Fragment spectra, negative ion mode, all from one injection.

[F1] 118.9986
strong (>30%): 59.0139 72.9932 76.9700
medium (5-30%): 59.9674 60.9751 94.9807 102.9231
The ion is C3H3O5-. The spectrum may be mixed. tR 472 s. Collision energy 77.

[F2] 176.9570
strong (>30%): 78.9590 [O3P- metaphosphate]
Likely 2-Phosphoglycolic Acid, O=C(O)COP(=O)(O)O (C2H5O6P, [M+Na-2H]-). Class: Organic phosphoric acids and derivatives. This ion alone may not settle the call. Estimated probability 0.76. tR 486 s. Collision energy 77.

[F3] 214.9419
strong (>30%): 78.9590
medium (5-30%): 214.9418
Reads as inorganic or metal-containing ion. Estimated probability 0.65. tR 487 s. Collision energy 77.

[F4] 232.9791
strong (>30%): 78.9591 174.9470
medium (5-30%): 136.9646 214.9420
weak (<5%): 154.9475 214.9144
Reads as inorganic or metal-containing ion. Estimated probability 0.80. The spectrum may be mixed. tR 500 s. Collision energy 77.

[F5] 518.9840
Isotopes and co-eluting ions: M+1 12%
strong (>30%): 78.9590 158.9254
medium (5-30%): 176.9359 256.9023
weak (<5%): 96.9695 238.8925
Likely formula C10H15N6O13P3 ([M-H]-, ion C10H14N6O13P3-). Much of the strong signal is not assigned to this ion. tR 507 s. Collision energy 77.

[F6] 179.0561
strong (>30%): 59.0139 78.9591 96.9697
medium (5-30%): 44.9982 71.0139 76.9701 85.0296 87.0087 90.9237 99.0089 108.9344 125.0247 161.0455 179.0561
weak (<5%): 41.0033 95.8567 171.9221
The ion is C6H11O6-. Much of the strong signal is not assigned to this ion. The spectrum may be mixed. tR 553 s. Collision energy 77.

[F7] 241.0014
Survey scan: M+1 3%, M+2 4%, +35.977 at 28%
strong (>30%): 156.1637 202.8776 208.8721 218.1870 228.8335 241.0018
Reads as inorganic or metal-containing ion. Estimated probability 0.65. tR 624 s. Collision energy 77.

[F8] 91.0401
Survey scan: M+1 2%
strong (>30%): 59.0138 [C2H3O2- (loss of CH4O)]
medium (5-30%): 44.9982 [CHO2- (loss of C2H6O)] 58.0061 71.0139 72.9932 89.0244 91.0401 [C3H7O3- (precursor)]
Tentatively Glycerol, OCC(O)CO (C3H8O3, [M-H]-). Class: Organooxygen compounds. Estimated probability 0.67. tR 629 s. Collision energy 77.
Possible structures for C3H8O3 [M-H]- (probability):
  Glycerol, OCC(O)CO, p=0.67
  other, p=0.33

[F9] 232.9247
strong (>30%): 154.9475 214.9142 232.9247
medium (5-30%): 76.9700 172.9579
Reads as inorganic or metal-containing ion. Estimated probability 0.80. The spectrum may be mixed. tR 631 s. Collision energy 77.

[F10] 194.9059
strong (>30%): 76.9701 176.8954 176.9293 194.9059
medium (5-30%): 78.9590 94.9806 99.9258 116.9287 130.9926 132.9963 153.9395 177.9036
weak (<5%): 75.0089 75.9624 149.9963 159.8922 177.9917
Reads as inorganic or metal-containing ion. Estimated probability 0.80. tR 655 s. Collision energy 77.

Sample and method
Organism or sample type: Mus musculus
Mass spectrometer: Thermo orbitrap exploris 240
Study design: Differentiated mouse brown adipocytes, control (empty vector) and MBC knockout, were traced with 13C-labelled branched-chain amino acids (Leu, Ile, Val) to follow carbon flux. Cells were collected at 2, 6 and 24 h after switching to the tracer medium, with unlabeled control cells.
Genotype: MBC knockout
Material: differentiated brown adipocytes
Treatment: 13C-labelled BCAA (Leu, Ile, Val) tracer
Time: 6 h
This injection: Cell
Data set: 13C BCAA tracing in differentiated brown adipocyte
